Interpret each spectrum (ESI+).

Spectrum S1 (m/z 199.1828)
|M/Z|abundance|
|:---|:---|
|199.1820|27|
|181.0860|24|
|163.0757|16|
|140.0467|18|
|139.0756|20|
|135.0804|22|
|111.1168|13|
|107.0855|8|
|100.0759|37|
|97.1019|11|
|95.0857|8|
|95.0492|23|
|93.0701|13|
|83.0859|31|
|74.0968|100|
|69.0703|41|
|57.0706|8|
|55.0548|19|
By mass alone: 97.1019 C7H13+, 74.0968 C4H12N+, 69.0703 C5H9+, 57.0706 C4H9+, 55.0548 C4H7+. No formula scored well. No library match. It comes off at 11 s.

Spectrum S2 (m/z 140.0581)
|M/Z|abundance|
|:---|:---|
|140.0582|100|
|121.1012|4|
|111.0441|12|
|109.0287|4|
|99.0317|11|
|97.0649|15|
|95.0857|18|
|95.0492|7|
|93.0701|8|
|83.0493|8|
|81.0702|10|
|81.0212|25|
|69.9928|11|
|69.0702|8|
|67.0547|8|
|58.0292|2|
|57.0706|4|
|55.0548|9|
By mass alone: 111.0441 C6H7O2+, 109.0287 C6H5O2+, 95.0492 C6H7O+, 83.0493 C5H7O+, 67.0547 C5H7+. No formula scored well. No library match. It comes off at 14 s.

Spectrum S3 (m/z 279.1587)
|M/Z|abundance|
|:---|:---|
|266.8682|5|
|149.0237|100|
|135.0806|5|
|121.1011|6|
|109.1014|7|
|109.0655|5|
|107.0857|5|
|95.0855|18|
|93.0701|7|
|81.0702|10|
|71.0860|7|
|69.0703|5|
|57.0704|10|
Ion C16H23O4+, likely [M+H]+ of C16H22O4; structure open. Likely class: Benzene and substituted derivatives. It comes off at 15 s.
Peaks:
  m/z 149.0237 C8H5O3+
  m/z 109.1014 C8H13+
  m/z 109.0655 C7H9O+
  m/z 107.0857 C8H11+
  m/z 95.0855 C7H11+
  m/z 93.0701 C7H9+
  m/z 81.0702 C6H9+
  m/z 71.0860 C5H11+
  m/z 69.0703 C5H9+
  m/z 57.0704 C4H9+
Structure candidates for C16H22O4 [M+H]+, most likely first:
  Dibutyl phthalate, CCCCOC(=O)c1ccccc1C(=O)OCCCC 0.30
  Diisobutyl phthalate, CC(C)COC(=O)c1ccccc1C(=O)OCC(C)C 0.08
  other 0.62

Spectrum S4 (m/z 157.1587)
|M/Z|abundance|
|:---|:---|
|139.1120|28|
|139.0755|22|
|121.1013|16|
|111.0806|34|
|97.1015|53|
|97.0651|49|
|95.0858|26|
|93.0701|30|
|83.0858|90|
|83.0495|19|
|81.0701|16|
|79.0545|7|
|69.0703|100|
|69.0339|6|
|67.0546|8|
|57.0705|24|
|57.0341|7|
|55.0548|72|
Ion C10H21O+, likely [M+H]+ of C10H20O; structure open. It comes off at 18 s.
Peaks:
  m/z 97.1015 C7H13+ (C3H8O lost)
  m/z 95.0858 C7H11+ (C3H10O lost)
  m/z 83.0858 C6H11+ (C4H10O lost)
  m/z 81.0701 C6H9+ (C4H12O lost)
  m/z 69.0703 C5H9+ (C5H12O lost)
  m/z 67.0546 C5H7+ (C5H14O lost)
  m/z 57.0705 C4H9+
  m/z 57.0341 C3H5O+
  m/z 55.0548 C4H7+

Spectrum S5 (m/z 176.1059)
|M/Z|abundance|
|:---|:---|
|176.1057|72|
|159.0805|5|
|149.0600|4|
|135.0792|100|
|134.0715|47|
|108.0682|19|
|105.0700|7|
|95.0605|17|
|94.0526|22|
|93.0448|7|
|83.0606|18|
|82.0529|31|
By mass alone: 134.0715 C7H8N3+, 105.0700 C8H9+. No formula scored well. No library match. It comes off at 19 s.

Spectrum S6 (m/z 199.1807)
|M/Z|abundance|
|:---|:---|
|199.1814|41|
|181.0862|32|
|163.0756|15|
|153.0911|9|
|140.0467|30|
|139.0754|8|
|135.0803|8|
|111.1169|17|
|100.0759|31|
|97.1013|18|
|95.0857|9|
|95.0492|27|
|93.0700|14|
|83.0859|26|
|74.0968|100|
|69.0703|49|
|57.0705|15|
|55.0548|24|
Ion C11H23N2O+, likely [M+H]+ of C11H22N2O; structure open. It comes off at 21 s.
Peaks:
  m/z 199.1814 C11H23N2O+ (precursor)
  m/z 111.1169 C8H15+ (C3H8N2O lost)
  m/z 100.0759 C5H10NO+ (C6H13N lost)
  m/z 97.1013 C7H13+
  m/z 95.0857 C7H11+
  m/z 95.0492 C6H7O+
  m/z 93.0700 C7H9+
  m/z 83.0859 C6H11+
  m/z 74.0968 C4H12N+
  m/z 69.0703 C5H9+
  m/z 57.0705 C4H9+
  m/z 55.0548 C4H7+

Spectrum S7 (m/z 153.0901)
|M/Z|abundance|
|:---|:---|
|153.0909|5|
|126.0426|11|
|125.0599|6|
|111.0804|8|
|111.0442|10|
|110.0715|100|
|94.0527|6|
Ion C9H13O2+, likely [M+H]+ of C9H12O2; structure open. It comes off at 24 s.

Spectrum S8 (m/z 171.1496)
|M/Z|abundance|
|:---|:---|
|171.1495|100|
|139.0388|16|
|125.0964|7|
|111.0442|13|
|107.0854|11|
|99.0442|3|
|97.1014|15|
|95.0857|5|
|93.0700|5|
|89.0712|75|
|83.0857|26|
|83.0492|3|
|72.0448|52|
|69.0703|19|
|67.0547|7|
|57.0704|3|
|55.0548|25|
Tentatively 3-Cyclohexyl-1,1-dimethylurea, CN(C)C(=O)NC1CCCCC1 or a related isomer (C9H18N2O, [M+H]+). It comes off at 25 s.
Peaks:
  m/z 171.1495 C9H19N2O+ (precursor)
  m/z 107.0854 C8H11+ (CH8N2O lost)
  m/z 97.1014 C7H13+ (C2H6N2O lost)
  m/z 95.0857 C7H11+ (C2H8N2O lost)
  m/z 93.0700 C7H9+ (C2H10N2O lost)
  m/z 89.0712 C3H9N2O+ (C6H10 lost)
  m/z 83.0857 C6H11+ (C3H8N2O lost)
  m/z 83.0492 C5H7O+ (C4H12N2 lost)
  m/z 72.0448 C3H6NO+ (C6H13N lost)
  m/z 69.0703 C5H9+
  m/z 67.0547 C5H7+
  m/z 57.0704 C4H9+
  m/z 55.0548 C4H7+
Structure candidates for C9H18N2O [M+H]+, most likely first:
  3-Cyclohexyl-1,1-dimethylurea, CN(C)C(=O)NC1CCCCC1 0.30
  other 0.70

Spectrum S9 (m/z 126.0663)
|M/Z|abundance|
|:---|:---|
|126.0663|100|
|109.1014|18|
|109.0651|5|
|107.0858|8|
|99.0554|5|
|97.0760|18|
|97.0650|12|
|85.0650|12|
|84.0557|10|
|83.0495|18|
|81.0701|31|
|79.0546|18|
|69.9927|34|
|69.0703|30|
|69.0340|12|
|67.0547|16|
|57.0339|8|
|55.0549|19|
Composition C5H8N3O+; not identified further. A better scan would help confirm this. It comes off at 27 s.

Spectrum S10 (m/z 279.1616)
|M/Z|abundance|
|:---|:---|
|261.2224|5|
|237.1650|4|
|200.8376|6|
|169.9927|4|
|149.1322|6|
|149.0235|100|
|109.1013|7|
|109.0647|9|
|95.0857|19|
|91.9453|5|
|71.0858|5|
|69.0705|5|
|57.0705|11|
By mass alone: 149.1322 C11H17+, 109.1013 C8H13+, 95.0857 C7H11+, 71.0858 C5H11+, 57.0705 C4H9+. Formula candidates: C13H27O4S+, score 0.37. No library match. It comes off at 28 s.

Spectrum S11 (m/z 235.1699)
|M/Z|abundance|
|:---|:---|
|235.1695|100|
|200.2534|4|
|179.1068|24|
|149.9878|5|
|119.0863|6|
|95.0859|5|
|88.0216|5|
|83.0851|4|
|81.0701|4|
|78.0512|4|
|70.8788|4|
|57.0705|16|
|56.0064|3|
[M+H]+ of C15H22O2; probably 3,5-Ditert-butyl-4-hydroxybenzaldehyde, CC(C)(C)c1cc(C=O)cc(C(C)(C)C)c1O or a near isomer. It comes off at 29 s.
Peaks:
  m/z 235.1695 C15H23O2+ (precursor)
  m/z 179.1068 C11H15O2+ (C4H8 lost)
  m/z 119.0863 C9H11+
  m/z 95.0859 C7H11+
  m/z 83.0851 C6H11+
  m/z 81.0701 C6H9+
  m/z 57.0705 C4H9+
Structure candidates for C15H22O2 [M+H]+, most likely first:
  3,5-Ditert-butyl-4-hydroxybenzaldehyde, CC(C)(C)c1cc(C=O)cc(C(C)(C)C)c1O 0.48
  3,5-Di-tert-butylsalicylaldehyde, CC(C)(C)c1cc(C=O)c(O)c(C(C)(C)C)c1 0.09
  other 0.43

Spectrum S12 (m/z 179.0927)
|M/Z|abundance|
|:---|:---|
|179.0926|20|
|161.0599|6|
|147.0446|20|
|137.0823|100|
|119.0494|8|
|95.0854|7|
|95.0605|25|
Ion C8H11N4O+, likely [M+H]+ of C8H10N4O; structure open. A better scan would help confirm this. It comes off at 30 s.
Peaks:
  m/z 179.0926 C8H11N4O+ (precursor)
  m/z 137.0823 C6H9N4+ (C2H2O lost)
  m/z 95.0605 C5H7N2+ (C3H4N2O lost)

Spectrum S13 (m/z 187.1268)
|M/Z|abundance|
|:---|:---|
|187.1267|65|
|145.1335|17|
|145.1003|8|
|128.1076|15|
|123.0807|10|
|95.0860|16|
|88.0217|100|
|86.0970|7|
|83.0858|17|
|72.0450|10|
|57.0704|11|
Likely 3-cyclohexyl-1,1-dimethylthiourea, CN(C)C(=S)NC1CCCCC1 (C9H18N2S, [M+H]+). A better scan would help confirm this. It comes off at 32 s.
Peaks:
  m/z 187.1267 C9H19N2S+ (precursor)
  m/z 95.0860 C7H11+ (C2H8N2S lost)
  m/z 88.0217 C3H6NS+ (C6H13N lost)
  m/z 86.0970 C5H12N+
  m/z 83.0858 C6H11+ (*C1CCCCC1)
  m/z 57.0704 C4H9+
Structure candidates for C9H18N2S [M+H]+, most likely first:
  3-cyclohexyl-1,1-dimethylthiourea, CN(C)C(=S)NC1CCCCC1 0.72
  other 0.28

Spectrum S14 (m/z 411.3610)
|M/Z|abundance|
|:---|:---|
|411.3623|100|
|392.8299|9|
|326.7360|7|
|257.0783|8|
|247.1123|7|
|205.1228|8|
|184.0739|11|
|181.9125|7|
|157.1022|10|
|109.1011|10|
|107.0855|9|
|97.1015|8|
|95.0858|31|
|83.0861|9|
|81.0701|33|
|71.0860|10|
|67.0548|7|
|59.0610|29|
By mass alone: 109.1011 C8H13+, 107.0855 C8H11+, 97.1015 C7H13+, 95.0858 C7H11+, 83.0861 C6H11+, 81.0701 C6H9+, 71.0860 C5H11+, 67.0548 C5H7+, 59.0610 C2H7N2+. No formula scored well. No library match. It comes off at 32 s.

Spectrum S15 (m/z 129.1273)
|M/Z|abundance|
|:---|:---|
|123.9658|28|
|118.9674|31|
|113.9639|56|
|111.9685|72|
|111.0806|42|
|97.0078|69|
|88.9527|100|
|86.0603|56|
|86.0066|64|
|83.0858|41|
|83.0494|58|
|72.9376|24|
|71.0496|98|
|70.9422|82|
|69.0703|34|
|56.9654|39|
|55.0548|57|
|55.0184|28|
Precursor loses C2H6O to 83.0858. By mass alone: 83.0858 C6H11+, 71.0496 C4H7O+, 69.0703 C5H9+, 55.0548 C4H7+. No formula scored well. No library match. It comes off at 32 s.

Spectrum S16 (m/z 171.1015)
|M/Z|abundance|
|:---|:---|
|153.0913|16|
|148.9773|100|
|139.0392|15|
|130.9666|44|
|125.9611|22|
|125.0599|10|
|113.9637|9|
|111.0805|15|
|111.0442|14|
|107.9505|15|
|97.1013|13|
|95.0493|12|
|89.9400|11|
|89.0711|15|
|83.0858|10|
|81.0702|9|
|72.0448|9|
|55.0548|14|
Ion C9H15O3+, likely [M+H]+ of C9H14O3; structure open. Some main peaks are unassigned, so the spectrum may be mixed. It comes off at 33 s.

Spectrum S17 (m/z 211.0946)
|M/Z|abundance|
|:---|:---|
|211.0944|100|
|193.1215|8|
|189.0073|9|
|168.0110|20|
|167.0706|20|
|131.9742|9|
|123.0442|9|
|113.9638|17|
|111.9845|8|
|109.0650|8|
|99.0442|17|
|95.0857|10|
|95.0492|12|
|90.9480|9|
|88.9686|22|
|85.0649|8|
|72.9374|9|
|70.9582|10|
Tentative composition C9H16NaO4+. This spectrum alone may not be enough to confirm it. It comes off at 34 s.

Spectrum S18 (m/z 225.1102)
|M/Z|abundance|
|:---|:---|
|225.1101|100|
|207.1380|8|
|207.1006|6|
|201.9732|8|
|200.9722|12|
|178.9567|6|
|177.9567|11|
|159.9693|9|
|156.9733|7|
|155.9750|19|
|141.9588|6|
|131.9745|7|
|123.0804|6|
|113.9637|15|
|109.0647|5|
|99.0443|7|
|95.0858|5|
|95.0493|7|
Precursor loses H2O to 207.1006. By mass alone: 99.0443 C5H7O2+, 95.0858 C7H11+. No formula scored well. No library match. It comes off at 34 s.

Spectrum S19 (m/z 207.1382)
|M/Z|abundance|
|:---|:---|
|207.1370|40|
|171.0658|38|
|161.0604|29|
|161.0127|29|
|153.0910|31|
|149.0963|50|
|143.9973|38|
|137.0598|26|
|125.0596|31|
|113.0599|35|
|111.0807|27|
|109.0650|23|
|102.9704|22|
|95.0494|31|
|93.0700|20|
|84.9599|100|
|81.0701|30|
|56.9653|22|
Composition C13H19O2+; not identified further. It comes off at 34 s.
Peaks:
  m/z 207.1370 C13H19O2+ (precursor)
  m/z 153.0910 C9H13O2+ (C4H6 lost)
  m/z 149.0963 C10H13O+ (C3H6O lost)
  m/z 137.0598 C8H9O2+ (C5H10 lost)
  m/z 125.0596 C7H9O2+ (C6H10 lost)
  m/z 113.0599 C6H9O2+ (C7H10 lost)
  m/z 111.0807 C7H11O+ (C6H8O lost)
  m/z 109.0650 C7H9O+ (C6H10O lost)
  m/z 95.0494 C6H7O+
  m/z 93.0700 C7H9+
  m/z 81.0701 C6H9+
Structure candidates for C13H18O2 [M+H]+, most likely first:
  CC1=CCC2(O1)C(C)=CC(=O)CC2(C)C 0.25
  4-Oxo-b-ionone, CC(=O)C=CC1=C(C)C(=O)CCC1(C)C 0.07
  6-Methyl-6-(5-methyl-2-furanyl)-3-hepten-2-one, CC(=O)C=CCC(C)(C)c1ccc(C)o1 0.04
  Davanafuran, C=CC1(C)CCC(C(C)c2ccco2)O1 0.04
  other 0.60

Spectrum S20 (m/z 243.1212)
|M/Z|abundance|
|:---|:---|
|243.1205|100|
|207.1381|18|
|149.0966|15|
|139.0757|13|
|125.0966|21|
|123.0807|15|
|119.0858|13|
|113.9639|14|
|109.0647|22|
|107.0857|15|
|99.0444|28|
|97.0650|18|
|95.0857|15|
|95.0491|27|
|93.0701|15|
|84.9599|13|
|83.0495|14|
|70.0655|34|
By mass alone: 119.0858 C9H11+, 107.0857 C8H11+, 99.0444 C5H7O2+, 97.0650 C6H9O+, 95.0857 C7H11+, 93.0701 C7H9+, 83.0495 C5H7O+, 70.0655 C4H8N+. Commonly read as 70.0655 (proline immonium), though other structures fit. No formula scored well. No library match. It comes off at 34 s.

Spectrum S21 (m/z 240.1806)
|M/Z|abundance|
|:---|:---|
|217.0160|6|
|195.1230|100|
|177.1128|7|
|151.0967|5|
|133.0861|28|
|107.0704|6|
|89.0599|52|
Likely 3,6,9,12-Tetraoxatetradecan-1-ol, CCOCCOCCOCCOCCO (C10H22O5, [M+NH4]+). Likely class: Organooxygen compounds. It comes off at 35 s.
Peaks:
  m/z 195.1230 C8H19O5+ (C2H7N lost)
  m/z 177.1128 C8H17O4+ (C2H9NO lost)
  m/z 151.0967 C6H15O4+ (*OCCOCCOCCO)
  m/z 107.0704 C4H11O3+ (*OCCOCCO)
  m/z 89.0599 C4H9O2+
Structure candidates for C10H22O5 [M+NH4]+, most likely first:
  3,6,9,12-Tetraoxatetradecan-1-ol, CCOCCOCCOCCOCCO 0.72
  other 0.28

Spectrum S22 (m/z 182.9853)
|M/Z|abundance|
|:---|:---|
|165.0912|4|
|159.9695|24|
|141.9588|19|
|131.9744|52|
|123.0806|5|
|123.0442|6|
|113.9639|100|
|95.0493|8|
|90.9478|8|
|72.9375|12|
Likely iron adduct ion: FeC5H7N2O2+. A better scan would help confirm this. It comes off at 35 s.

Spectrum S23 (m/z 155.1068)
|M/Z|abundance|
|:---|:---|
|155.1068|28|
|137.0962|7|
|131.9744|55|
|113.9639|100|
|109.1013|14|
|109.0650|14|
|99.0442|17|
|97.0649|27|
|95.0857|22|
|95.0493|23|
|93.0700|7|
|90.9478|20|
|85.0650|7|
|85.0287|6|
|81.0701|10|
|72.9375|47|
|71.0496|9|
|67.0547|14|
Ion C9H15O2+, likely [M+H]+ of C9H14O2; structure open. Some main peaks are unassigned, so the spectrum may be mixed. It comes off at 36 s.

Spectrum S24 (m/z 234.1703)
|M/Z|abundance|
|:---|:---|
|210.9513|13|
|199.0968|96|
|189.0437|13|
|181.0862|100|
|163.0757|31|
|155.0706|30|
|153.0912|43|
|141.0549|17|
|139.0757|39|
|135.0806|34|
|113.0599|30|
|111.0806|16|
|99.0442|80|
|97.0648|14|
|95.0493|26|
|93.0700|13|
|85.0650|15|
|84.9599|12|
Ion C11H24NO4+, likely [M+NH4]+ of C11H20O4; structure open. A better scan would help confirm this. It comes off at 36 s.
Peaks:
  m/z 153.0912 C9H13O2+ (C2H11NO2 lost)
  m/z 139.0757 C8H11O2+ (C3H13NO2 lost)
  m/z 113.0599 C6H9O2+
  m/z 111.0806 C7H11O+
  m/z 99.0442 C5H7O2+
  m/z 97.0648 C6H9O+
  m/z 95.0493 C6H7O+
  m/z 93.0700 C7H9+
  m/z 85.0650 C5H9O+

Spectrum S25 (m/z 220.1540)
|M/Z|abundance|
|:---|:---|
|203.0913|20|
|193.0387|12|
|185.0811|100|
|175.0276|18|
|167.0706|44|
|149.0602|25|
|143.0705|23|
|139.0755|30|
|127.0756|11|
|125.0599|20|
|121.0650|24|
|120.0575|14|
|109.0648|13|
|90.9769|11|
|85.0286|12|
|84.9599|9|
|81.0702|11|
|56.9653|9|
Tentative composition C10H22NO4+. Some main peaks are unassigned, so the spectrum may be mixed. It comes off at 37 s.

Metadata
Source: Homo sapiens
Instrument: Q Exactive
Run details: method: C18 positive ESI, Q Exactive; clinical group: healthy; material: arm skin; extract: ethanol-water (9:1)
Study: Amerindians UrbanizationGradient
MassIVE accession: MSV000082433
